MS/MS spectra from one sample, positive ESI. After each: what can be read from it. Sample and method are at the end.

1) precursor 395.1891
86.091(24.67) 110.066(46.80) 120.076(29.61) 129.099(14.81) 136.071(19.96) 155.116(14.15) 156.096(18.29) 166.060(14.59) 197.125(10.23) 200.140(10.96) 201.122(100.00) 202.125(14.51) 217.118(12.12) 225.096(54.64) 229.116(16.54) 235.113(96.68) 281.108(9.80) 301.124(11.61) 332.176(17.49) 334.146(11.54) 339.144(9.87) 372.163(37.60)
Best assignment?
No formula scored well. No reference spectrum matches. Elutes at 3.5 min.

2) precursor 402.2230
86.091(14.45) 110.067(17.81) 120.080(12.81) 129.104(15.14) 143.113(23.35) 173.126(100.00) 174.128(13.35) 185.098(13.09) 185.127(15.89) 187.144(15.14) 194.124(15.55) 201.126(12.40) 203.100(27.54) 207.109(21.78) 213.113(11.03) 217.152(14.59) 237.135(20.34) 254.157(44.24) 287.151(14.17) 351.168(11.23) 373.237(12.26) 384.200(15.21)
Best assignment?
Best ion formula, uncertain: C18H32N3O7+. A better scan would help confirm this. Elutes at 3.4 min.

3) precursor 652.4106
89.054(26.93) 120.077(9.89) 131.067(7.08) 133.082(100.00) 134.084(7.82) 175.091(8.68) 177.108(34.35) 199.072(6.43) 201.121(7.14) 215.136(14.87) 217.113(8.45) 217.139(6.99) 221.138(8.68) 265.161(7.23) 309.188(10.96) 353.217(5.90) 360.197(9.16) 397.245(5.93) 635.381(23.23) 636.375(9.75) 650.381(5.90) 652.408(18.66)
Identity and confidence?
The ion is C28H62NO15+. Some main peaks are unassigned, so the spectrum may be mixed. Elutes at 3.4 min.

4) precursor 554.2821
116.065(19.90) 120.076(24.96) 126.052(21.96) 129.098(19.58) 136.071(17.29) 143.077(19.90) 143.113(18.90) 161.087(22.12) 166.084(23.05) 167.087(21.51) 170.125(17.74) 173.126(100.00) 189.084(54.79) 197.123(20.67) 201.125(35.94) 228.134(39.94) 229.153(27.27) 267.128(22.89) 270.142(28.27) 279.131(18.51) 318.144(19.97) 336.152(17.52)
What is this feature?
Best ion formula, uncertain: C25H40N5O9+. A better scan would help confirm this. Estimated probability 0.75. Elutes at 3.3 min.
Peak formulas, by exact mass: 318.144: C16H20N3O4+; 267.128: C8H19N4O6+; 228.134: C10H18N3O3+; 201.125: C12H15N3+•; 197.123: C5H17N4O4+; 166.084: C7H10N4O+•; 136.071: C3H10N3O3+; 126.052: C4H6N4O+•; 120.076: C3H10N3O2+
Candidates for C25H39N5O9 [M+H]+, with the chance of each: CC(C)CC(NC(=O)C(NC(=O)C(Cc1ccc(O)cc1)NC(=O)C(N)CO)C(C)O)C(=O)NC(C)C(=O)O (4%); CC(C)C(NC(=O)C(NC(=O)C(N)CO)C(C)O)C(=O)NC(C(=O)NC(Cc1ccccc1)C(=O)O)C(C)O (in silico) (4%); CC(C)CC(NC(=O)C(CO)NC(=O)C(N)Cc1ccccc1)C(=O)NC(CO)C(=O)NC(C(=O)O)C(C)O (3%); other (89%)

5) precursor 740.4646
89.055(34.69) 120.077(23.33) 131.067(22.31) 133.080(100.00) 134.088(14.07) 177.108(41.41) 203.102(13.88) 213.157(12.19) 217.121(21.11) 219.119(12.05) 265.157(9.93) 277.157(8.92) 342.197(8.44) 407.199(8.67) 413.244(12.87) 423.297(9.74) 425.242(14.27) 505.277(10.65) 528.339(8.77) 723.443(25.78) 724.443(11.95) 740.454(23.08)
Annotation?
Best ion formula, uncertain: C32H70NO17+. A better scan would help confirm this. Some main peaks are unassigned, so the spectrum may be mixed. Elutes at 3.6 min.

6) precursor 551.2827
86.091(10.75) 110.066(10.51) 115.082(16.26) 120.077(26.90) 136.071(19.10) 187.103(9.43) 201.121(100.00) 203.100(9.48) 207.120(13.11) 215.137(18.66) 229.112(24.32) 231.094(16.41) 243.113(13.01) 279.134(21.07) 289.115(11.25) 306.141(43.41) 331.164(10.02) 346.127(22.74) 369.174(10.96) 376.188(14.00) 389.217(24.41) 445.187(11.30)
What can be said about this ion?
Ion C25H39N6O8+, likely [M+H]+ of C25H38N6O8; structure open. A better scan would help confirm this. Estimated probability 0.73. Elutes at 3.6 min.
Peak formulas, by exact mass: 369.174: C16H25N4O6+; 346.127: C18H20NO6+; 331.164: C18H23N2O4+; 306.141: C10H20N5O6+; 243.113: C14H15N2O2+; 231.094: C7H13N5O4+•; 136.071: C3H10N3O3+; 120.077: C3H10N3O2+

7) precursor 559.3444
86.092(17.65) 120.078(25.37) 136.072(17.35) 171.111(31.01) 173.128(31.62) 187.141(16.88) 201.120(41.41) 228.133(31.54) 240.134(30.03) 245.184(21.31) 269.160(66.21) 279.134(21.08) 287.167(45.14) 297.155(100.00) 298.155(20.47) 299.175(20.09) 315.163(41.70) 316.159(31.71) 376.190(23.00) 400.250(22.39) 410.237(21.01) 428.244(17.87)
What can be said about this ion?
Best ion formula, uncertain: C25H47N6O8+. Estimated probability 0.61. Elutes at 3.6 min.
Peak formulas, by exact mass: 410.237: C19H32N5O5+; 299.175: C18H23N2O2+; 287.167: C7H23N6O6+; 240.134: C11H18N3O3+; 228.133: C10H18N3O3+; 173.128: C8H17N2O2+; 136.072: C3H10N3O3+

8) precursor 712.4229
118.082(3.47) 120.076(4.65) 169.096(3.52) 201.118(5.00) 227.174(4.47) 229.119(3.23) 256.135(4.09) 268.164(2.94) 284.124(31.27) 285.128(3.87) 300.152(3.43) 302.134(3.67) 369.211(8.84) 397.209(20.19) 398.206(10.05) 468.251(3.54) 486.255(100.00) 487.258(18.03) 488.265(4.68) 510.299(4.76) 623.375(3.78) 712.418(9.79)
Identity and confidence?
Ion C33H58N7O10+, likely [M+H]+ of C33H57N7O10; structure open. Estimated probability 0.90. Elutes at 3.6 min.
Peak formulas, by exact mass: 712.418: precursor; 486.255: C21H36N5O8+; 398.206: C19H30N2O7+•; 227.174: C12H23N2O2+; 120.076: C3H10N3O2+

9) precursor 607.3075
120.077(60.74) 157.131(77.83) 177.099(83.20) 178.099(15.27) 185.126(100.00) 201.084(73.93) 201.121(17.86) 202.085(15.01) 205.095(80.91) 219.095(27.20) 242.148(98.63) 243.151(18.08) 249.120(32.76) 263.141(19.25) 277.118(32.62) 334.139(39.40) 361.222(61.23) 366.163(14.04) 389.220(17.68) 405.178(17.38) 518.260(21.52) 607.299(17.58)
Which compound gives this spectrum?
Ion C28H43N6O9+, likely [M+H]+ of C28H42N6O9; structure open. Estimated probability 0.79. Elutes at 3.5 min.
Peak formulas, by exact mass: 518.260: C25H36N5O7+ (C3H7NO2 lost); 405.178: C21H27NO7+•; 389.220: C25H29N2O2+; 334.139: C16H20N3O5+; 263.141: C19H19O+; 242.148: C11H20N3O3+; 120.077: C3H10N3O2+
Candidates for C28H42N6O9 [M+H]+, with the chance of each: CC(C)CC(NC(=O)C(C)N)C(=O)NCC(=O)NC(Cc1ccccc1)C(=O)NC(CCC(=O)O)C(=O)NC(C)C(=O)O (in silico) (11%); other (89%)

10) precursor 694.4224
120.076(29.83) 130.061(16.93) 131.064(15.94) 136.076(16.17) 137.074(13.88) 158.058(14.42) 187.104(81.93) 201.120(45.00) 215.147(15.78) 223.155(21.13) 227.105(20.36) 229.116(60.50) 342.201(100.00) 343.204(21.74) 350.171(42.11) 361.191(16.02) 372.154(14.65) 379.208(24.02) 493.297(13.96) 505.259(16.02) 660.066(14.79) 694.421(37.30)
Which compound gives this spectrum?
Ion C32H56N9O8+, likely [M+H]+ of C32H55N9O8; structure open. A better scan would help confirm this. Estimated probability 0.83. Elutes at 3.7 min.
Peak formulas, by exact mass: 694.421: precursor; 505.259: C18H35N9O8+•; 493.297: C20H41N6O8+; 361.191: C23H25N2O2+; 229.116: C8H15N5O3+•; 227.105: C15H15O2+; 223.155: C11H19N4O+; 158.058: C8H6N4+•; 136.076: C8H10NO+; 130.061: C4H8N3O2+; 120.076: C3H10N3O2+

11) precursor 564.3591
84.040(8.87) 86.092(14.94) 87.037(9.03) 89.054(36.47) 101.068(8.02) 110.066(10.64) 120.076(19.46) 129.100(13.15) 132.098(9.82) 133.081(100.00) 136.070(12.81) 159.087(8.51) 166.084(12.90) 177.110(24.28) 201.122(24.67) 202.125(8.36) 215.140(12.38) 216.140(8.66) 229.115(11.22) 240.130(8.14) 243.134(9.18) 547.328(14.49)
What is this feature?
Best ion formula, uncertain: C24H54NO13+. A better scan would help confirm this. Some main peaks are unassigned, so the spectrum may be mixed. Elutes at 3.3 min.

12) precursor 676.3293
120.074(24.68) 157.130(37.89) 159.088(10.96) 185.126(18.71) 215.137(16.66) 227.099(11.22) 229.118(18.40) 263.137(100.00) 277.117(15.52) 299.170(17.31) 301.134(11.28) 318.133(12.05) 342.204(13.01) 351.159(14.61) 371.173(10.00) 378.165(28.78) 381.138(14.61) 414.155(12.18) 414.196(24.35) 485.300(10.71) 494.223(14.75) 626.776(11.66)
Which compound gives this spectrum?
Ion C31H46N7O10+, likely [M+H]+ of C31H45N7O10; structure open. A better scan would help confirm this. Estimated probability 0.85. Elutes at 3.6 min.
Peak formulas, by exact mass: 494.223: C22H32N5O8+; 414.196: C17H28N5O7+; 301.134: C8H21N4O8+; 277.117: C14H17N2O4+; 159.088: C5H11N4O2+

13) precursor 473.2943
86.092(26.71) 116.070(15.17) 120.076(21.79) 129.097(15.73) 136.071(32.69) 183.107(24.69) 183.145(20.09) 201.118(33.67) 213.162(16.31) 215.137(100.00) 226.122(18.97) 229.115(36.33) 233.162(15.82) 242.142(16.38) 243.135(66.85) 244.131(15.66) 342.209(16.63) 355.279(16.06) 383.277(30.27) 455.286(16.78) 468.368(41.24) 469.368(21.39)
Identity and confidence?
Best ion formula, uncertain: C22H41N4O7+. A better scan would help confirm this. Elutes at 3.6 min.

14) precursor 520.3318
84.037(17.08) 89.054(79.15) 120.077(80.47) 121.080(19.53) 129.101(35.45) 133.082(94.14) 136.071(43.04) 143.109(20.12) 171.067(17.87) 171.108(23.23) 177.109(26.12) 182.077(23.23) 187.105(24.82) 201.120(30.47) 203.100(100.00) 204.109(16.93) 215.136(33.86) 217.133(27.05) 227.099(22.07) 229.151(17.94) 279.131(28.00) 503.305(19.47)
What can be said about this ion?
The ion is C22H50NO12+. A better scan would help confirm this. Some main peaks are unassigned, so the spectrum may be mixed. Elutes at 3.2 min.

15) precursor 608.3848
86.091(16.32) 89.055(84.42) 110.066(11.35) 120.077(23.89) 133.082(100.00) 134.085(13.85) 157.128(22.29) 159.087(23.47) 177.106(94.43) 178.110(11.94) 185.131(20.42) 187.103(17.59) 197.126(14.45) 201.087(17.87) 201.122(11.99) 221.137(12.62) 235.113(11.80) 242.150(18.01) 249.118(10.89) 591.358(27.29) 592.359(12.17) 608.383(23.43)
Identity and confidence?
Best ion formula, uncertain: C26H58NO14+. A better scan would help confirm this. Some main peaks are unassigned, so the spectrum may be mixed. Elutes at 3.4 min.

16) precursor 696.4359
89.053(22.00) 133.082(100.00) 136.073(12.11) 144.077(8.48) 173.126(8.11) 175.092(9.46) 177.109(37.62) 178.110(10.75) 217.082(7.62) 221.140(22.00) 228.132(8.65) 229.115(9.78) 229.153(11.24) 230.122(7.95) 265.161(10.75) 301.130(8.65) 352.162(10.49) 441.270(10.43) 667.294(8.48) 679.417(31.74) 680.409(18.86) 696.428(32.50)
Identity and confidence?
Best ion formula, uncertain: C30H66NO16+. Some main peaks are unassigned, so the spectrum may be mixed. Elutes at 3.5 min.

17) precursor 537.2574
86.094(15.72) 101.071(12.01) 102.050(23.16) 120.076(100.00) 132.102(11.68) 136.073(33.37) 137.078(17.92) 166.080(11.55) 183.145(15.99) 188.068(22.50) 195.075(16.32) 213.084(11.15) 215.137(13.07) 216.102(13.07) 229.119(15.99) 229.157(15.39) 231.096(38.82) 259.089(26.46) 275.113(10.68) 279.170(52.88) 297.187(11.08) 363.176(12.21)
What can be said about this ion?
Fragments with one fitting formula: 132.102 C6H14NO2+, 101.071 C4H9N2O+. No formula scored well. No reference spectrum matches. Elutes at 3.5 min.

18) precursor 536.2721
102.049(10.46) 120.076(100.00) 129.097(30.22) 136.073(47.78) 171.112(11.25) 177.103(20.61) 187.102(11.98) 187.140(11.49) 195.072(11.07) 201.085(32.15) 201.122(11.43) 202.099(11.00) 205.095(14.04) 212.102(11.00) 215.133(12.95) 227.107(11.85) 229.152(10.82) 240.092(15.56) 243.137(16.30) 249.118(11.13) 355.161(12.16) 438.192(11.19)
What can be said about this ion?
Best ion formula, uncertain: C25H38N5O8+. A better scan would help confirm this. Estimated probability 0.61. Elutes at 3.4 min.
Peak formulas, by exact mass: 355.161: C15H23N4O6+; 249.118: C8H17N4O5+; 243.137: C16H19O2+; 240.092: C19H12+•; 227.107: C15H15O2+; 212.102: C9H14N3O3+; 205.095: C9H11N5O+•; 202.099: C13H14O2+•; 201.085: C6H11N5O3+•; 195.072: C4H11N4O5+; 171.112: C8H15N2O2+; 120.076: C3H10N3O2+

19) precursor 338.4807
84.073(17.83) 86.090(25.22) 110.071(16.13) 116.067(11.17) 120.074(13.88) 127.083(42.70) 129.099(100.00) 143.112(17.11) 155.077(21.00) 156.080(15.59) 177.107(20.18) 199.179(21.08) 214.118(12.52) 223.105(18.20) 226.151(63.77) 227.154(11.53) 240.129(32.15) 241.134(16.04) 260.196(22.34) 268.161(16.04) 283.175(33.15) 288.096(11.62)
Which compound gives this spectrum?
Fragments with one fitting formula: 110.071 C5H8N3+. No formula scored well. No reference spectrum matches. Elutes at 3.5 min.

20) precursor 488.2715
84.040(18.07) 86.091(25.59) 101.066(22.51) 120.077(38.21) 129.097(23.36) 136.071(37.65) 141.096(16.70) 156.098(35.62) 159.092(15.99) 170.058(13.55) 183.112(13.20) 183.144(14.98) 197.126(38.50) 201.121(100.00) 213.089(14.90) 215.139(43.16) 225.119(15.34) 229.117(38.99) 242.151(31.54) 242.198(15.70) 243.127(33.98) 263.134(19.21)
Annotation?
Ion C21H38N5O8+, likely [M+H]+ of C21H37N5O8; structure open. A better scan would help confirm this. Estimated probability 0.86. Elutes at 3.5 min.
Peak formulas, by exact mass: 263.134: C9H19N4O5+; 229.117: C10H17N2O4+; 225.119: C6H17N4O5+; 215.139: C10H19N2O3+; 213.089: C12H11N3O+•; 183.112: C9H15N2O2+; 159.092: C10H11N2+; 136.071: C3H10N3O3+; 120.077: C3H10N3O2+

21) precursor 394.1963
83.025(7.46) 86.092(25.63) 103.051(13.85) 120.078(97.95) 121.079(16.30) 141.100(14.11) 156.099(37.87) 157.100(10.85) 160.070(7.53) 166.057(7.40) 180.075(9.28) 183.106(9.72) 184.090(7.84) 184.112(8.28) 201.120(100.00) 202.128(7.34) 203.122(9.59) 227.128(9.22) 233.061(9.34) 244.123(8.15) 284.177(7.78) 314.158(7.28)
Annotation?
Ion C19H28N3O6+, likely [M+H]+ of C19H27N3O6; structure open. Elutes at 3.6 min.

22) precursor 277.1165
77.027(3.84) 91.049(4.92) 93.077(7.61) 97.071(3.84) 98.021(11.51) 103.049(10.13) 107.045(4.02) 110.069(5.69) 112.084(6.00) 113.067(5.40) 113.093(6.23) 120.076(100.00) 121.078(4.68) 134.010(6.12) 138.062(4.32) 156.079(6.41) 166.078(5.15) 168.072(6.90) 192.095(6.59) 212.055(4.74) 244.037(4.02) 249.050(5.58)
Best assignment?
Best ion formula, uncertain: C14H17N2O4+. A better scan would help confirm this. Some main peaks are unassigned, so the spectrum may be mixed. Elutes at 3.3 min.

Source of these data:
Source: Homo sapiens
MS platform: maXis
Study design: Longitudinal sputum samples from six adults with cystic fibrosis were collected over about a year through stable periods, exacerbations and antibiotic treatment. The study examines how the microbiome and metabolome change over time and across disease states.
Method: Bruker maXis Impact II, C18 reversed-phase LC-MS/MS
Extract: ethyl acetate and methanol
Material: sputum
Clinical group: cystic fibrosis
Title: Longitudinal CF Sputum Samples
Tags: Cystic Fibrosis
Accession: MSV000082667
